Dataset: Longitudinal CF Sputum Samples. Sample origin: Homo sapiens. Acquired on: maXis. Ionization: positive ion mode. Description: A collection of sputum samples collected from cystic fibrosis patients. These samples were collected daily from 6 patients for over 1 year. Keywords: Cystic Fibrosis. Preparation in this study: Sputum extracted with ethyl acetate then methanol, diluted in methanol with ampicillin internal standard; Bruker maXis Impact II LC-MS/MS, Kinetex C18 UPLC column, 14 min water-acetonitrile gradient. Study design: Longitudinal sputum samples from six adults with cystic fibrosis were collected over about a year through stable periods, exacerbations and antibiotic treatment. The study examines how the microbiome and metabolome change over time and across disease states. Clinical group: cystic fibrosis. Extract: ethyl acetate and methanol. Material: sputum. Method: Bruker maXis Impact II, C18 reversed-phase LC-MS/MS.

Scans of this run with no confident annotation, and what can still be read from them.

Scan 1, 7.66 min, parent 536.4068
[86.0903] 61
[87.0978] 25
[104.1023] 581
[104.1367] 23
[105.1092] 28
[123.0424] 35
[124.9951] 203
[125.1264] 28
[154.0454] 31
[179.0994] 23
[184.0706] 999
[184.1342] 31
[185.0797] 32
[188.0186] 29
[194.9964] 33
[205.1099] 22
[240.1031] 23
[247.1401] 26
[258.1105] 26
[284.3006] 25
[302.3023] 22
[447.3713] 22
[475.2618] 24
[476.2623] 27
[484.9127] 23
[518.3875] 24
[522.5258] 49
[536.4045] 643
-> Ion formula C28H59NO6P+; adduct and structure open. This scan alone may not settle the call. Much of the strong signal is not assigned to this ion.

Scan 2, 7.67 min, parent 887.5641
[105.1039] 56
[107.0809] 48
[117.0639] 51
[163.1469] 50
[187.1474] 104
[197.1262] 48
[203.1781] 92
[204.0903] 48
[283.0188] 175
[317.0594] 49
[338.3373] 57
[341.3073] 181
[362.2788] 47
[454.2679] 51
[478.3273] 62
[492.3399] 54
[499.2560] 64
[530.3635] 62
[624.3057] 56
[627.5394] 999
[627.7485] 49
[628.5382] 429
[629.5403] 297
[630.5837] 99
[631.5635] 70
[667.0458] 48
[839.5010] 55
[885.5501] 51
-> Best ion formula, uncertain: C47H84O13P+.
Peak assignments: 839.5010 C45H76O12P+; 631.5635 C41H75O4+; 499.2560 C25H39O10+; 341.3073 C21H41O3+; 283.0188 C8H12O9P+; 203.1781 C15H23+; 187.1474 C14H19+; 163.1469 C12H19+

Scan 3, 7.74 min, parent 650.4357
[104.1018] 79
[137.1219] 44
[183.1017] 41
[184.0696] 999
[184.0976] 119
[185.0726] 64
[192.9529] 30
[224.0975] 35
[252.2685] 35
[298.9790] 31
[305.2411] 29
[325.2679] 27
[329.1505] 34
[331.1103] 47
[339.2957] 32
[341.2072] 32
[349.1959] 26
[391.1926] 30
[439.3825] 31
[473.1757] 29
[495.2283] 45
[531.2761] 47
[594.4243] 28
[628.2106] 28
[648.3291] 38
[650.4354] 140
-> Best ion formula, uncertain: C33H65NO9P+.

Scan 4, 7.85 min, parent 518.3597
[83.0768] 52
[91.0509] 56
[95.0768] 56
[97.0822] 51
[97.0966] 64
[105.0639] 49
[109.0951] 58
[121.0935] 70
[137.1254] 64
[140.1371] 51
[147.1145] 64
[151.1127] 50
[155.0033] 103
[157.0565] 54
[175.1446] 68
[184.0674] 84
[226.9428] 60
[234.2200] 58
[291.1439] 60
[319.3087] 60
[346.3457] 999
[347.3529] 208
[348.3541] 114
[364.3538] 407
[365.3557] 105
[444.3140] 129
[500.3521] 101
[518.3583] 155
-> Tentatively the lipid LPE O-22:3 (C27H52NO6P, [M+H]+). This scan alone may not settle the call.
Peak assignments: 518.3583 C27H53NO6P+ (precursor); 500.3521 C27H51NO5P+; 364.3538 C24H46NO+; 346.3457 C24H44N+; 234.2200 C16H28N+; 151.1127 C10H15O+

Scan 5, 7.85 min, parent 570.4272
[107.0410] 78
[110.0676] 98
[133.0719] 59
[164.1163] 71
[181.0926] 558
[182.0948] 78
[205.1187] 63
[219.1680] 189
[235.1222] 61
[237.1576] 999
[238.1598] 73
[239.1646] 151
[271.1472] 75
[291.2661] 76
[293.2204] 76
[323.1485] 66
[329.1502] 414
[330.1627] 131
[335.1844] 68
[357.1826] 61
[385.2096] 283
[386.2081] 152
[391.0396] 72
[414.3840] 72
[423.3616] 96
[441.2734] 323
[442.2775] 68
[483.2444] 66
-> Best ion formula, uncertain: C34H56N3O4+. Another ion of the same compound would help confirm this.
Peak assignments: 441.2734 C26H37N2O4+; 423.3616 C30H47O+; 414.3840 C27H48N3+; 386.2081 C21H28N3O4+; 385.2096 C22H29N2O4+; 357.1826 C20H25N2O4+; 329.1502 C18H21N2O4+; 293.2204 C17H29N2O2+; 271.1472 C21H19+; 237.1576 C13H21N2O2+; 235.1222 C16H15N2+; 219.1680 C10H23N2O3+; 205.1187 C8H17N2O4+; 164.1163 C9H14N3+

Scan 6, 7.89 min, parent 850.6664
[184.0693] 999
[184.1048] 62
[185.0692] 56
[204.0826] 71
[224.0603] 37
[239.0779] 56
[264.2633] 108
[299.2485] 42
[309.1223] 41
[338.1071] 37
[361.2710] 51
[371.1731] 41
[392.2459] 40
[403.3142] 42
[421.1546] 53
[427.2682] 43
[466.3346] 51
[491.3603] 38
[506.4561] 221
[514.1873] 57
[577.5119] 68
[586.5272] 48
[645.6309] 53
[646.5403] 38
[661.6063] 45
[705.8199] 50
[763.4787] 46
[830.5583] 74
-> Best ion formula, uncertain: C50H93NO7P+.

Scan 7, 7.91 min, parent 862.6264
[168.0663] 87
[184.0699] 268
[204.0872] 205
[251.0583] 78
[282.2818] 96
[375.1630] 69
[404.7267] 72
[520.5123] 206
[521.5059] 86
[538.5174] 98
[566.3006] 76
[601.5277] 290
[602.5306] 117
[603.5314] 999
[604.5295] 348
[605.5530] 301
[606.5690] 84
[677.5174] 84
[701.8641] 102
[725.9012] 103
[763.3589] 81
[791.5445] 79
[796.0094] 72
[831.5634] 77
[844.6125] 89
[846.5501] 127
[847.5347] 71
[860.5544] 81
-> Tentatively the lipid Hex2Cer 34:1;O2 (C46H87NO13, [M+H]+). This scan alone may not settle the call.
Peak assignments: 844.6125 C46H86NO12+; 791.5445 C42H79O13+; 677.5174 C37H73O10+; 605.5530 C39H73O4+; 604.5295 C38H70NO4+; 603.5314 C39H71O4+; 538.5174 C34H68NO3+; 520.5123 C34H66NO2+; 375.1630 C17H27O9+; 204.0872 C8H14NO5+; 168.0663 C8H10NO3+

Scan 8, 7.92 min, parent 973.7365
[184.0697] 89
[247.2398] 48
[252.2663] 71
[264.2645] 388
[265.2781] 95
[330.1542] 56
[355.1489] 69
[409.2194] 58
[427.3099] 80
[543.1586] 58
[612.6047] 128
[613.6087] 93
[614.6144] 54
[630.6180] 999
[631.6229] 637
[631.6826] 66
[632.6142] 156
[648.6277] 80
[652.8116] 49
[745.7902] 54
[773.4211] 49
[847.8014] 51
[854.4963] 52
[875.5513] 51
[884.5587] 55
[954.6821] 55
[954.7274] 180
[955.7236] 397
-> Likely the lipid Hex2Cer 42:2;O2 (C54H101NO13, [M+H]+). What was isolated is the M+1 isotope of that ion.

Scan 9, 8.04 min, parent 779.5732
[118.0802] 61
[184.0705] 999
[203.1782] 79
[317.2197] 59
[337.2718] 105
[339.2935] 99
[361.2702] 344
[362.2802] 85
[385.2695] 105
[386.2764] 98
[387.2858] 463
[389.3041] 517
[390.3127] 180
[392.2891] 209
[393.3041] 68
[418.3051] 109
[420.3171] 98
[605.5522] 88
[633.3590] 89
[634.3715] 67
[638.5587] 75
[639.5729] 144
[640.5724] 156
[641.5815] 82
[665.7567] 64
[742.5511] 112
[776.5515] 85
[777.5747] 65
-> Best ion formula, uncertain: C45H81NO7P+. What was isolated is the M+1 isotope of that ion.

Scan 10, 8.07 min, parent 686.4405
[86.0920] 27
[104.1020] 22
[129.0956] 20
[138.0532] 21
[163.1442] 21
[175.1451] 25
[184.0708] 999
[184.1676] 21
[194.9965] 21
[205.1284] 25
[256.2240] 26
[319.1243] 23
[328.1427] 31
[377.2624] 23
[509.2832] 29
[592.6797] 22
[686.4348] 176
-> Tentatively the lipid PS 30:2 (C36H66NO10P, [M+H-H2O]+).

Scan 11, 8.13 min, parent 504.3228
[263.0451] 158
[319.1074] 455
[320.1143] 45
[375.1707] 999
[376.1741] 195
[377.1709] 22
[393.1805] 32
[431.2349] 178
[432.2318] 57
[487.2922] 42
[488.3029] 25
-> Tentatively CC(C)(C)c1cc2c(c(C(C)(C)C)c1)OP(=O)(O)Oc1c(cc(C(C)(C)C)cc1C(C)(C)C)C2 (C29H43O4P, [M+NH4]+).
Candidates for C29H43O4P [M+NH4]+, with the chance of each: CC(C)(C)c1cc2c(c(C(C)(C)C)c1)OP(=O)(O)Oc1c(cc(C(C)(C)C)cc1C(C)(C)C)C2 (61%); none of these (39%)
Peak assignments: 487.2922 C29H44O4P+; 432.2318 C24H35NO4P+; 431.2349 C25H36O4P+; 375.1707 C21H28O4P+; 319.1074 C17H20O4P+; 263.0451 C13H12O4P+

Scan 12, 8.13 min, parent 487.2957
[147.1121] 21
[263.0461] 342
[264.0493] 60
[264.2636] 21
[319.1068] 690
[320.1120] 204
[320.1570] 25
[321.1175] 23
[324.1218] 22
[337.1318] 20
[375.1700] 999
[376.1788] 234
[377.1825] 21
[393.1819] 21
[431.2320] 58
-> Tentatively CC(C)(C)c1cc2c(c(C(C)(C)C)c1)OP(=O)(O)Oc1c(cc(C(C)(C)C)cc1C(C)(C)C)C2 (C29H43O4P, [M+H]+).
Candidates for C29H43O4P [M+H]+, with the chance of each: CC(C)(C)c1cc2c(c(C(C)(C)C)c1)OP(=O)(O)Oc1c(cc(C(C)(C)C)cc1C(C)(C)C)C2 (51%); CC(C)(C)c1ccc2c(C(C)(C)C)c1Cc1c(C(C)(C)C)ccc(c1C(C)(C)C)OP(=O)(O)O2 (4%); COP1(=O)Oc2c(cc(C(C)(C)C)cc2C(C)(C)C)-c2cc(C(C)(C)C)cc(C(C)(C)C)c2O1 (4%); CC(C)(C)c1cc2c(c(C(C)(C)C)c1)Cc1c(cc(C(C)(C)C)cc1C(C)(C)C)OP(=O)(O)O2 (4%); none of these (37%)
Peak assignments: 431.2320 C25H36O4P+; 375.1700 C21H28O4P+; 319.1068 C17H20O4P+

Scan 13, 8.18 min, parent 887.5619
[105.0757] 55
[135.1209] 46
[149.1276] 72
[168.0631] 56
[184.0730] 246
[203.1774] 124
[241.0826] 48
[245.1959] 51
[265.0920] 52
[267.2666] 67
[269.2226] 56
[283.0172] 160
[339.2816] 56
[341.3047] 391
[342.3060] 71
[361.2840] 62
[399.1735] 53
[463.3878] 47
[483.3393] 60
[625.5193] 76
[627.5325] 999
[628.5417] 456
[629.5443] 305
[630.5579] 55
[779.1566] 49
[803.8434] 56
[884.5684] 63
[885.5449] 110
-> Tentatively the lipid PI 38:4 (C47H83O13P, [M+H]+).
Peak assignments: 627.5325 C41H71O4+; 463.3878 C26H56O4P+; 361.2840 C20H42O3P+; 341.3047 C21H41O3+; 283.0172 C15H8O4P+; 267.2666 C18H35O+; 265.0920 C10H17O8+; 241.0826 C8H18O6P+; 203.1774 C15H23+

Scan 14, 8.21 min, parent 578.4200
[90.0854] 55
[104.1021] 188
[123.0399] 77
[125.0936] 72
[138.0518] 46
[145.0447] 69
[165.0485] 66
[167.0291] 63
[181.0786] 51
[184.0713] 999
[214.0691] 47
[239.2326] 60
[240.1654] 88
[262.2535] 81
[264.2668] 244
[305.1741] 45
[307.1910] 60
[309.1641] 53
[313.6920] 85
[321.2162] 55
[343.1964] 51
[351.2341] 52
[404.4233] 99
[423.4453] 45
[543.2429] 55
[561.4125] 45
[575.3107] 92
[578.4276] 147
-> Tentatively the lipid LPC 22:1 (C30H60NO7P, [M+H]+). This scan alone may not settle the call.
Peak assignments: 404.4233 C28H54N+; 321.2162 C16H34O4P+; 307.1910 C18H27O4+; 305.1741 C18H25O4+; 264.2668 C18H34N+; 262.2535 C18H32N+; 184.0713 C5H15NO4P+

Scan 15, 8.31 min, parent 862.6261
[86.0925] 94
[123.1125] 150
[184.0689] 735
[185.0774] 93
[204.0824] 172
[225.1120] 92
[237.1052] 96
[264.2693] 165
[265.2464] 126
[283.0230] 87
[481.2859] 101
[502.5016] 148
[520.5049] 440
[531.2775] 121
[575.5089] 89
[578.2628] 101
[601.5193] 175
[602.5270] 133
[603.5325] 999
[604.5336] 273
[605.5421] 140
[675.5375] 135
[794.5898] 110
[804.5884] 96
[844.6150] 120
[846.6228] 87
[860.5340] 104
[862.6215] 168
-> Tentatively the lipid PC 42:5;O (C50H90NO9P, [M+H-H2O]+).
Peak assignments: 862.6215 C50H89NO8P+ (precursor); 844.6150 C50H87NO7P+; 804.5884 C47H83NO7P+; 603.5325 C39H71O4+; 601.5193 C39H69O4+; 520.5049 C34H66NO2+; 502.5016 C34H64NO+; 264.2693 C18H34N+; 225.1120 C12H17O4+

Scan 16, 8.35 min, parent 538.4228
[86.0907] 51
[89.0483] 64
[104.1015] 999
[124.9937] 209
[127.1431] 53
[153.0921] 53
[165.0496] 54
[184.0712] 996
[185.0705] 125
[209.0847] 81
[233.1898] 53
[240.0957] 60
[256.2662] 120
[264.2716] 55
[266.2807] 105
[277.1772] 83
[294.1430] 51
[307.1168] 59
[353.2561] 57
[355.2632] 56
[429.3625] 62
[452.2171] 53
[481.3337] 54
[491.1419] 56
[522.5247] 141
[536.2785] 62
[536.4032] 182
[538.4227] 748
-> Ion formula C28H61NO6P+; adduct and structure open. This scan alone may not settle the call.

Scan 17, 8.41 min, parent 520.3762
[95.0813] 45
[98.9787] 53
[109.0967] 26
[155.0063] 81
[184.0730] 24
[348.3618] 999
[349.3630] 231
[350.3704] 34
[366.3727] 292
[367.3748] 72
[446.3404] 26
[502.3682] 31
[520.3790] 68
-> Likely the lipid LPE O-22:2 (C27H54NO6P, [M+H]+).
Peak assignments: 520.3790 C27H55NO6P+ (precursor); 366.3727 C24H48NO+; 348.3618 C24H46N+

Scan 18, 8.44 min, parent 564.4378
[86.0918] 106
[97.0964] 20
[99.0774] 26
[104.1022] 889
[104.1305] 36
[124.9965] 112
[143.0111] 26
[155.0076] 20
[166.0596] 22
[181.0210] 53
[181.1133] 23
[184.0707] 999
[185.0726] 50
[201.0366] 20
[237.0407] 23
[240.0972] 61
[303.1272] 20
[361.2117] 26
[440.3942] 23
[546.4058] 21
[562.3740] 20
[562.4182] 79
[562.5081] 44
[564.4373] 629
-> Ion formula C30H63NO6P+; adduct and structure open. This scan alone may not settle the call. Much of the strong signal is not assigned to this ion.

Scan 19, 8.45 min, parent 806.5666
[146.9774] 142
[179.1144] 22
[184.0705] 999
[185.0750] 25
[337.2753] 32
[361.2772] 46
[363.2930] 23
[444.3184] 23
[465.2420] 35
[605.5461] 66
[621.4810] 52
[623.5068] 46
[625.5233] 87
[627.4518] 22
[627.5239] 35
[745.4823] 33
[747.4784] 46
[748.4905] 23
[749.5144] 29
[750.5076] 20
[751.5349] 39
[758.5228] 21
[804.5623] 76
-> Ion formula C46H81NO8P+; adduct and structure open.
